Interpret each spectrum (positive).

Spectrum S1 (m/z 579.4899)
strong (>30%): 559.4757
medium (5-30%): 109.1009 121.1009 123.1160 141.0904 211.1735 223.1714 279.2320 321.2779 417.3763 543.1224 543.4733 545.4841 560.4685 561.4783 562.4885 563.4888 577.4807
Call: Losses from the precursor: H2O to 561.4783. By mass alone: 123.1160 C9H15+, 121.1009 C9H13+, 109.1009 C8H13+. tR 540 s.

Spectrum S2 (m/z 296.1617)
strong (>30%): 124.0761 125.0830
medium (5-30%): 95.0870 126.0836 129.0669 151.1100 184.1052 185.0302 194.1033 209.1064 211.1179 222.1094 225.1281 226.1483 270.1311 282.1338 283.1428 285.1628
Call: By mass alone: 124.0761 C7H10NO+. tR 221 s.

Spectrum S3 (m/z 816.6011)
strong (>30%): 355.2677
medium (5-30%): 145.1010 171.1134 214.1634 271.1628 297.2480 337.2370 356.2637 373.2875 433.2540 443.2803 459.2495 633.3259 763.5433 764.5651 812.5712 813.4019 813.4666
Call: Tentative composition C48H82NO9+. This scan alone may not settle the call. Some main peaks are unassigned, so the spectrum may be mixed. tR 365 s.

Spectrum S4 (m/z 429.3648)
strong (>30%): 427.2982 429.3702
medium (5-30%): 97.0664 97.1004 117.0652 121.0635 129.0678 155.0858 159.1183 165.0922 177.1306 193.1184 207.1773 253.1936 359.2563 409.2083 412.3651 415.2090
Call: By mass alone: 155.0858 C12H11+, 117.0652 C4H9N2O2+, 97.1004 C7H13+. tR 513 s.

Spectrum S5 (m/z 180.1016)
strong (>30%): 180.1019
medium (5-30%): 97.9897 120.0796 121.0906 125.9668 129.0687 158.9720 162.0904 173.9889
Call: Likely formula C10H13NO2 ([M+H]+, ion C10H14NO2+). tR 227 s.

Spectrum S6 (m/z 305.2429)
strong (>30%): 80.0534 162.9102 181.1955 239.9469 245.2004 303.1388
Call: Tentative composition C18H34NaO2+. This ion alone may not settle the call. tR 464 s.

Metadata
Species: Homo sapiens
Instrument: maXis impact HD
This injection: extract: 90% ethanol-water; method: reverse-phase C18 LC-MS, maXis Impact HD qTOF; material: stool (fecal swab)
Data set: American Gut Phase 1 - Metabolomics
